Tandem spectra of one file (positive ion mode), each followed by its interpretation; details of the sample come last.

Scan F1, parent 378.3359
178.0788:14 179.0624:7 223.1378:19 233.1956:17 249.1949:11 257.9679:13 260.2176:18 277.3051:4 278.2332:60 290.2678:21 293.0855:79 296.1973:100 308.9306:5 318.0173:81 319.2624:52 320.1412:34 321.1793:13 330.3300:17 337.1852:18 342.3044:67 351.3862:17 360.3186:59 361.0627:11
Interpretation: Ion formula probably C22H45NNaO2+. This ion alone may not settle the call. Much of the strong signal is not assigned to this ion. Observed at 31.9 min.

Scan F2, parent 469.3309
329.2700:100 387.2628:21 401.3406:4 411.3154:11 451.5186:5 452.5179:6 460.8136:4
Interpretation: Ion formula probably C28H46NaO4+. A better scan would help confirm this. Observed at 31.9 min.
Peak assignments: 329.2700 = C19H37O4+ loss of C9H9Na

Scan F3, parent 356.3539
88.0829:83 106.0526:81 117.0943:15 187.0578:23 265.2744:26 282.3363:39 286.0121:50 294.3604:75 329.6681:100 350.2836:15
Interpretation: Ion formula probably C22H46NO2+. Much of the strong signal is not assigned to this ion. Observed at 31.9 min.

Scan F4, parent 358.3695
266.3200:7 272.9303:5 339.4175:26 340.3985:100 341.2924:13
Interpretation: Ion formula probably C22H48NO2+. Observed at 32.0 min.

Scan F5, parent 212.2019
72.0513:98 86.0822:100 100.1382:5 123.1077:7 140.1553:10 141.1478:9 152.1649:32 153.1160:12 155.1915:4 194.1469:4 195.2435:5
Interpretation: Ion formula probably C13H26NO+. A better scan would help confirm this. Much of the strong signal is not assigned to this ion. Observed at 32.0 min.

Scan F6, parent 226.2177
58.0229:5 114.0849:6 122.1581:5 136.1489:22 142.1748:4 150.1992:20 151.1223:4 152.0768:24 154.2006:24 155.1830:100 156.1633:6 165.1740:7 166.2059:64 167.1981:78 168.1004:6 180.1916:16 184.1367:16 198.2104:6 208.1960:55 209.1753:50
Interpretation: Ion formula probably C14H28NO+. A better scan would help confirm this. Much of the strong signal is not assigned to this ion. Observed at 32.0 min.

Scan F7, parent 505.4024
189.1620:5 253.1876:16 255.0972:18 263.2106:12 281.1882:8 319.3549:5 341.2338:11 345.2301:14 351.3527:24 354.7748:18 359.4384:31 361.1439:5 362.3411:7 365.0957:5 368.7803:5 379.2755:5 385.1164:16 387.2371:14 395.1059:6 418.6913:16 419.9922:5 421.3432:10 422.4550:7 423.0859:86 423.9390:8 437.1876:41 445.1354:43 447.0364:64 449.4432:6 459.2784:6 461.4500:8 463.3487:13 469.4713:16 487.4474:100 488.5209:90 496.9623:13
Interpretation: Ion formula probably C30H53N2O4+. A better scan would help confirm this. Much of the strong signal is not assigned to this ion. Observed at 32.0 min.

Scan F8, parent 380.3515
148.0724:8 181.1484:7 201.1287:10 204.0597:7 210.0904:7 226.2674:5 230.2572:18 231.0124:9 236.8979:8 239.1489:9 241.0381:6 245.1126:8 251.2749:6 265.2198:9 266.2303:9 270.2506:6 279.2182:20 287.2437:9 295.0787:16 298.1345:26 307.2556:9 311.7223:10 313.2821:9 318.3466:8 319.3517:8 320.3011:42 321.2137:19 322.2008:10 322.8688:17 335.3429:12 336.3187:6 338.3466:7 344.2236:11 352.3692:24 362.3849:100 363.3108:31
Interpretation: Ion formula C22H47NNaO2+; adduct and structure open. This ion alone may not settle the call. Much of the strong signal is not assigned to this ion. Observed at 32.0 min.

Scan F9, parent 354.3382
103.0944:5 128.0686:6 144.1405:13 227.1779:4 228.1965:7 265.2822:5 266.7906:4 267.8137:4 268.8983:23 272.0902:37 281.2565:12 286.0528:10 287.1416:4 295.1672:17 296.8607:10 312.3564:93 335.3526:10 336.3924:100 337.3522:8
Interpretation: Ion formula probably C22H44NO2+. Much of the strong signal is not assigned to this ion. Observed at 32.1 min.

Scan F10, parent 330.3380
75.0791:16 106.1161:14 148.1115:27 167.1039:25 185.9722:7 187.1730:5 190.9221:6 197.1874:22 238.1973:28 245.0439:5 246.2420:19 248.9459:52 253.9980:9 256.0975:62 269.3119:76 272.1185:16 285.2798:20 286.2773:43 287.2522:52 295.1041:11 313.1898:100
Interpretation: Ion formula probably C20H44NO2+. Much of the strong signal is not assigned to this ion. Observed at 32.1 min.

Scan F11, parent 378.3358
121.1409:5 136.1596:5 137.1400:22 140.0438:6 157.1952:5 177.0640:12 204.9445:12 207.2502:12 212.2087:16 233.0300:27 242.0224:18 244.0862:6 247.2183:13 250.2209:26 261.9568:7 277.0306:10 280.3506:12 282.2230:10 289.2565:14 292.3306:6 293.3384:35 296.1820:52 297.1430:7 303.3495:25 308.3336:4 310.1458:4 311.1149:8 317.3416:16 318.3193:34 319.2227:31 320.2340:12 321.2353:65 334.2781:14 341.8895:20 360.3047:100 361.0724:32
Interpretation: Ion formula probably C22H45NNaO2+. This ion alone may not settle the call. Much of the strong signal is not assigned to this ion. Observed at 32.1 min.

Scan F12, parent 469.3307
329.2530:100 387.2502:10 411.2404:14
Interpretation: Ion formula probably C28H46NaO4+. A better scan would help confirm this. Much of the strong signal is not assigned to this ion. Observed at 32.1 min.

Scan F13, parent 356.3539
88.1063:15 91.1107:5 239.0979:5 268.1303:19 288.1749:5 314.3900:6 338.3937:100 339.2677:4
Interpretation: Ion formula C22H46NO2+; adduct and structure open. Much of the strong signal is not assigned to this ion. Observed at 32.1 min.

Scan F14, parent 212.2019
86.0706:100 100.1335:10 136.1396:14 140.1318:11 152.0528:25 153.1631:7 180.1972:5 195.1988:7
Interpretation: Ion formula probably C13H26NO+. Much of the strong signal is not assigned to this ion. Observed at 32.1 min.

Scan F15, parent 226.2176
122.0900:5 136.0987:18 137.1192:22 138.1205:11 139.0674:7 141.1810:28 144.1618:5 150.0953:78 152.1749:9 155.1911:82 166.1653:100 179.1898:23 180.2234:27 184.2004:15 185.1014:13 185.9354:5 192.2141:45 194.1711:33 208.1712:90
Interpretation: Ion formula probably C14H28NO+. A better scan would help confirm this. Much of the strong signal is not assigned to this ion. Observed at 32.1 min.

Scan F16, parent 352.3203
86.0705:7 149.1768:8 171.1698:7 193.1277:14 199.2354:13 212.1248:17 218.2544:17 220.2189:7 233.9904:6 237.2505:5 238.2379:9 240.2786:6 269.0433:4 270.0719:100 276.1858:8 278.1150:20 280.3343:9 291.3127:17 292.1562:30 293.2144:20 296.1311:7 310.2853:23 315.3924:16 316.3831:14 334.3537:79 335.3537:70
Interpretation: Ion formula probably C20H43NNaO2+. This ion alone may not settle the call. Much of the strong signal is not assigned to this ion. Observed at 32.2 min.

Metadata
Organism or sample type: Homo sapiens
Mass spectrometer: LTQ Orbitrap Velos
Sample metadata: material: cells; time: 48 h; strain: HEK293T
Project: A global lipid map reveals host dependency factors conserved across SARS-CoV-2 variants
